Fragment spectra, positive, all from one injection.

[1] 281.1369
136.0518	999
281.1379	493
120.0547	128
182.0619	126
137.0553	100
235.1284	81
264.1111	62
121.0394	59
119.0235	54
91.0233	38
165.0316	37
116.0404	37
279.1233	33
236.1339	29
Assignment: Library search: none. No confident formula. RT = 0.7 min

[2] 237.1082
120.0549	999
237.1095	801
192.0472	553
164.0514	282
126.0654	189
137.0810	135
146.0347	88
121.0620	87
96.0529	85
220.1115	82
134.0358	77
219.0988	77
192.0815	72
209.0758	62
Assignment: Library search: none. No confident formula. Low-mass fragments fit 126.0654 C5H8N3O+, 120.0549 C6H6N3+. RT = 0.7 min

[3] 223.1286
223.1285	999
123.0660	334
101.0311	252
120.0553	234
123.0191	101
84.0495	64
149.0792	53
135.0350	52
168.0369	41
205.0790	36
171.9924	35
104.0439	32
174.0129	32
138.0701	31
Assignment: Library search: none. No confident formula. Low-mass fragments fit 120.0553 C6H6N3+. RT = 0.7 min

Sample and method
Sample origin: Homo sapiens
MS platform: maXis
Treatment: storage in 95% ethanol
Material: feces on swab
Dataset: 20200205 FecalKit LCMS Evaluation
Tags: fecal, swabs
Accession: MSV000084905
